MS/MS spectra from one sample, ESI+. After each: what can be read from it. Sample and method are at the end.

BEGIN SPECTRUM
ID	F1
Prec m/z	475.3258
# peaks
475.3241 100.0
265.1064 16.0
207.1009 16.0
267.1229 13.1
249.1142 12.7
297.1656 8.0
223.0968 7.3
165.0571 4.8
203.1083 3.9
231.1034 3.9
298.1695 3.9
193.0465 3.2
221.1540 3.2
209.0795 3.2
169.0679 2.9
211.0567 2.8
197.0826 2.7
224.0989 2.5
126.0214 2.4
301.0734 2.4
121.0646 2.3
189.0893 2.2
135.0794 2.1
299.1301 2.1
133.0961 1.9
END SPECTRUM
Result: C24H44N4NaO4+; most likely C24H44N4O4 as [M+Na]+. No structure assigned. Another ion of the same compound would help confirm this. Retention time: 3.4 min.
Peaks: m/z 121.0646 C8H9O+; m/z 133.0961 C5H13N2O2+; m/z 135.0794 C9H11O+; m/z 165.0571 C12H7N+•; m/z 169.0679 C4H10N4NaO2+; m/z 189.0893 C12H13O2+; m/z 193.0465 C8H10NaO4+; m/z 197.0826 C13H11NO+•; m/z 207.1009 C12H15O3+; m/z 231.1034 C17H13N+•; m/z 249.1142 C17H15NO+•; m/z 475.3241 C24H44N4NaO4+ (precursor)

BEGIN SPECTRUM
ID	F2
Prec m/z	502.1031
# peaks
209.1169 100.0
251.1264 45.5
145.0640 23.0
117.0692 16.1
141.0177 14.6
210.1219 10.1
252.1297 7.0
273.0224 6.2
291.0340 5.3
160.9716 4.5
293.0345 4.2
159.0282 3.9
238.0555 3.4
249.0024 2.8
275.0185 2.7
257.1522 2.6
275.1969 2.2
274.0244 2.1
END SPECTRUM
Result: C22H26Cl2NO8+; most likely C22H22Cl2O8 as [M+NH4]+. No structure assigned. Retention time: 4.7 min.
Peaks: m/z 117.0692 C9H9+; m/z 141.0177 C6H5O4+; m/z 145.0640 C10H9O+; m/z 160.9716 C4HO7+; m/z 209.1169 C12H17O3+; m/z 251.1264 C14H19O4+; m/z 273.0224 C16H11Cl2+

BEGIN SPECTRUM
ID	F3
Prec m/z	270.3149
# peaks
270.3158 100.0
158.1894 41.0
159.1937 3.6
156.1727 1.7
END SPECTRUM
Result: Likely Dimethyldioctylammonium, CCCCCCCC[N+](C)(C)CCCCCCCC (C18H40N, [M]+). Retention time: 6.2 min.
Peaks: m/z 158.1894 C10H24N+; m/z 270.3158 C18H40N+ (precursor)
Structure candidates for C18H40N [M]+, most likely first: 0.83 Dimethyldioctylammonium, CCCCCCCC[N+](C)(C)CCCCCCCC; 0.17 something else

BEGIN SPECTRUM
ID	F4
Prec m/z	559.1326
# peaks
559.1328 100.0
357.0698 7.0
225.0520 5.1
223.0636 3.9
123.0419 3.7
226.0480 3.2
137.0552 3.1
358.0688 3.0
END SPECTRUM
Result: Likely siloxane background ion. A better scan would help confirm this. Retention time: 8.2 min.

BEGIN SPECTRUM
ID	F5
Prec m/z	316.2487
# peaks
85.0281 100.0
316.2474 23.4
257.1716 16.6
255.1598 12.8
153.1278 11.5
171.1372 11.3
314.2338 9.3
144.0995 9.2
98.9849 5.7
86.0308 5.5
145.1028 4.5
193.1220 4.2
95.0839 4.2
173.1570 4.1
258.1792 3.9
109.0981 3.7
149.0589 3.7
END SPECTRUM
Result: The ion is C17H34NO4+. Likely class: Fatty Acyls. A better scan would help confirm this. Retention time: 4.6 min.
Peaks: m/z 85.0281 C4H5O2+; m/z 171.1372 C10H19O2+; m/z 316.2474 C17H34NO4+ (precursor)

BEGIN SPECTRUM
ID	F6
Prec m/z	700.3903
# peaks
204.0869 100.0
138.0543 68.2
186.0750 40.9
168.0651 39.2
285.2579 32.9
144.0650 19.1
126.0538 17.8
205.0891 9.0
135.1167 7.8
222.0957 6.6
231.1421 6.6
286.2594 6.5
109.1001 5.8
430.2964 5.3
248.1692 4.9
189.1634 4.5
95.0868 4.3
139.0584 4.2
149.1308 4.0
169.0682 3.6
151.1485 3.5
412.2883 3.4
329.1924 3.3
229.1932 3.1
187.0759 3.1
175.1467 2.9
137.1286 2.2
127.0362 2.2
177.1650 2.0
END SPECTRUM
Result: C35H58NO13+; most likely C35H57NO13 as [M+H]+. No structure assigned. Likely class: Steroids and steroid derivatives. Retention time: 4.3 min.
Peaks: m/z 109.1001 C8H13+; m/z 126.0538 C6H8NO2+; m/z 135.1167 C10H15+; m/z 138.0543 C7H8NO2+; m/z 144.0650 C6H10NO3+; m/z 168.0651 C8H10NO3+; m/z 186.0750 C8H12NO4+; m/z 189.1634 C14H21+; m/z 222.0957 C8H16NO6+

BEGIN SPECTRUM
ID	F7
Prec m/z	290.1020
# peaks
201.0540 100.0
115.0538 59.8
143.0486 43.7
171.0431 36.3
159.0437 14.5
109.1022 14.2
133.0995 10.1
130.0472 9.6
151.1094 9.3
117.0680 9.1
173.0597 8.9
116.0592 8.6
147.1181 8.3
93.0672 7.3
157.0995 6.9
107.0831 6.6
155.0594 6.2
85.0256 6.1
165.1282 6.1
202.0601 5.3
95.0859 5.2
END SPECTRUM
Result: The ion is C15H16NO5+. A better scan would help confirm this. Retention time: 4.1 min.
Peaks: m/z 95.0859 C7H11+; m/z 115.0538 C9H7+; m/z 143.0486 C10H7O+; m/z 157.0995 C12H13+; m/z 159.0437 C10H7O2+; m/z 171.0431 C11H7O2+; m/z 173.0597 C11H9O2+; m/z 201.0540 C12H9O3+ (loss of C3H7NO2)

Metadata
Source: Homo sapiens
Acquired on: maXis
Sample: material: urine; treatment: storage in fridge for 24 hours
Dataset: Urine Storage Study 5.16.22
